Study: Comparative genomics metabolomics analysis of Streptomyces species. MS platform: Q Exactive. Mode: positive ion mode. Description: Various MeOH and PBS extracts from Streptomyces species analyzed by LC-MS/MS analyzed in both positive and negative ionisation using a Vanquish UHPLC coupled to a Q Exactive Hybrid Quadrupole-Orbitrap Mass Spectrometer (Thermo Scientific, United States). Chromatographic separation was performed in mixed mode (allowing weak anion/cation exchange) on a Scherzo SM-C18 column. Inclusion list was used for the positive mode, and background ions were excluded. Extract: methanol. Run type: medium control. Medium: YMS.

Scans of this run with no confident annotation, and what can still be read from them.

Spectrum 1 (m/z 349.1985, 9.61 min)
20-100%: m/z 333.209, 277.216, 213.066, 121.101 [C9H13+], 119.086 [C9H11+], 109.102 [C8H13+], 107.086 [C8H11+], 105.070 [C8H9+], 95.086 [C7H11+], 95.050 [C6H7O+], 93.070 [C7H9+], 91.055 [C7H7+], 81.070 [C6H9+], 79.055 [C6H7+]
ID: Best ion formula, uncertain: C18H30NaO5+. This spectrum alone may not be enough to confirm it.

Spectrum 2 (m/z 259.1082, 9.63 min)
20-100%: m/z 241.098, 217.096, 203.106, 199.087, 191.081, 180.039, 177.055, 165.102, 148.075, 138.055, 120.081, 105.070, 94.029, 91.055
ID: Tentative formulas, best first: C14H15N2O3+ (78% of fragment height). If C14H15N2O3+: main product ions: 241.098 C14H13N2O2+, 203.106 C13H15O2+, 199.087 C12H11N2O+, 191.081 C10H11N2O2+, 177.055 C10H9O3+, 148.075 C9H10NO+, 138.055 C7H8NO2+, 120.081 C8H10N+, 105.070 C8H9+, 94.029 C5H4NO+, 91.055 C7H7+. Losses from the precursor: H2O to 241.098, C2H4O2 to 199.087.

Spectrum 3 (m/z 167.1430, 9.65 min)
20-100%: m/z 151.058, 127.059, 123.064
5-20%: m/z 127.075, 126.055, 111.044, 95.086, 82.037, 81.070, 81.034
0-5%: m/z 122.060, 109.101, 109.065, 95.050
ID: Ion formula C11H19O+; adduct and structure open. A better scan would help confirm this. Some main peaks are unassigned, so the spectrum may be mixed.

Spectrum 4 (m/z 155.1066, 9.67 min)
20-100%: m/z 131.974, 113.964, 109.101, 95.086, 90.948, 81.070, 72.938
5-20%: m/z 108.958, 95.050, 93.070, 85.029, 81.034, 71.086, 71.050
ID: C9H15O2+; most likely C9H14O2 as [M+H]+. No structure assigned. Some main peaks are unassigned, so the spectrum may be mixed.

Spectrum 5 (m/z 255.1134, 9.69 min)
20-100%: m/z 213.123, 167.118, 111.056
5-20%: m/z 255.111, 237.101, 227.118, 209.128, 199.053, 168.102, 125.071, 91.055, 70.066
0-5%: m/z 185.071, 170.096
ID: Best ion formula, uncertain: C15H15N2O2+. A better scan would help confirm this.

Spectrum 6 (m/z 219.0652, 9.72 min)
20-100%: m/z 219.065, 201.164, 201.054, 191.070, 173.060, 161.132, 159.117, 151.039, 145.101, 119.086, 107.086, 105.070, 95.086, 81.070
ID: Ion formula C12H11O4+; adduct and structure open.

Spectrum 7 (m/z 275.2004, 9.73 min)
20-100%: m/z 275.200 [precursor], 257.044, 211.123, 147.117 [C11H15+ (C7H12O2 lost)], 145.101 [C11H13+ (C7H14O2 lost)], 133.101 [C10H13+ (C8H14O2 lost)], 119.086 [C9H11+ (C9H16O2 lost)], 105.070 [C8H9+ (C10H18O2 lost)], 91.055 [C7H7+ (C11H20O2 lost)]
5-20%: m/z 131.086 [C10H11+ (C8H16O2 lost)], 107.086 [C8H11+ (C10H16O2 lost)], 95.086 [C7H11+ (C11H16O2 lost)], 93.070 [C7H9+ (C11H18O2 lost)], 81.070 [C6H9+ (C12H18O2 lost)]
ID: Ion formula C18H27O2+; adduct and structure open. Likely class: Fatty Acyls.

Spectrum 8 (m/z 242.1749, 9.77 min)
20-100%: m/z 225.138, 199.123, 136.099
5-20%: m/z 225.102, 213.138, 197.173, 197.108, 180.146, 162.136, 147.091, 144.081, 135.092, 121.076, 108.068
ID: Ion formula C13H24NO3+; adduct and structure open. Another ion of the same compound would help confirm this. Some main peaks are unassigned, so the spectrum may be mixed.

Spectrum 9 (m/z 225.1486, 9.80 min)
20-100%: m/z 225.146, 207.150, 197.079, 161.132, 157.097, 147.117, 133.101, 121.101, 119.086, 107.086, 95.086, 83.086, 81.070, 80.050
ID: Losses from the precursor: CH2O2 + H2O to 161.132. By mass alone: 161.132 C12H17+, 157.097 C7H13N2O2+, 147.117 C11H15+, 133.101 C10H13+, 121.101 C9H13+, 119.086 C9H11+, 107.086 C8H11+, 95.086 C7H11+, 83.086 C6H11+, 81.070 C6H9+.

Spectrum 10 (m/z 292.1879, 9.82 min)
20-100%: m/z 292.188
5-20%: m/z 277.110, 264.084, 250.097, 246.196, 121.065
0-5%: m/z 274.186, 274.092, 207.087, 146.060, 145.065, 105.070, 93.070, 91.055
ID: Best ion formula, uncertain: C15H27NNaO3+. Another ion of the same compound would help confirm this.

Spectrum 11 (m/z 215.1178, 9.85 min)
20-100%: m/z 199.148, 175.111 [C12H15O+ (CN2 lost)], 161.096 [C11H13O+ (C2H2N2 lost)], 159.117 [C12H15+ (CN2O lost)], 157.101 [C12H13+ (CH2N2O lost)], 133.101 [C10H13+ (C3H2N2O lost)], 133.076 [C8H9N2+ (C5H6O lost)], 121.101 [C9H13+ (C4H2N2O lost)], 119.086 [C9H11+ (C4H4N2O lost)], 109.065 [C7H9O+ (C6H6N2 lost)], 108.045 [C6H6NO+ (C7H9N lost)], 107.086 [C8H11+ (C5H4N2O lost)], 105.070 [C8H9+ (C5H6N2O lost)], 95.086 [C7H11+ (C6H4N2O lost)]
ID: Best ion formula, uncertain: C13H15N2O+.

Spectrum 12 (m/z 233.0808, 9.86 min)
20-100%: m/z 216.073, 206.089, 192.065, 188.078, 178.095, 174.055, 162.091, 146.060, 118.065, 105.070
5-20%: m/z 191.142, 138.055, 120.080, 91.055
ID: By mass alone: 138.055 C7H8NO2+, 105.070 C8H9+, 91.055 C7H7+.

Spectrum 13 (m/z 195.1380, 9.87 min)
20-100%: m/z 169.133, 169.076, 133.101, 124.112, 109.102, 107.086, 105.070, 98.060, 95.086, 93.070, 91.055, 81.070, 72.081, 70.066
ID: By mass alone: 133.101 C10H13+, 124.112 C8H14N+, 109.102 C8H13+, 107.086 C8H11+, 105.070 C8H9+, 95.086 C7H11+, 93.070 C7H9+, 91.055 C7H7+, 81.070 C6H9+.

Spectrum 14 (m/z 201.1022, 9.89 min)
20-100%: m/z 161.132, 161.079, 147.117, 133.101 [C10H13+ (C2N2O lost)], 121.101, 119.086 [C9H11+ (C3H2N2O lost)], 109.101, 107.086 [C8H11+ (C4H2N2O lost)], 105.070 [C8H9+ (C4H4N2O lost)], 95.086, 81.070 [C6H9+ (C6H4N2O lost)]
5-20%: m/z 145.101 [C11H13+ (CN2O lost)], 93.070 [C7H9+ (C5H4N2O lost)], 91.055 [C7H7+ (C5H6N2O lost)]
ID: Ion formula C12H13N2O+; adduct and structure open. Another ion of the same compound would help confirm this.

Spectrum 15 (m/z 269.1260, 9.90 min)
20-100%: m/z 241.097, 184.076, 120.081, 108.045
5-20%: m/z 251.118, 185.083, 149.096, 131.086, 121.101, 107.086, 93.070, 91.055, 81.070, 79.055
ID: Reads as calcium adduct ion (CaC10H24NO3Na+).
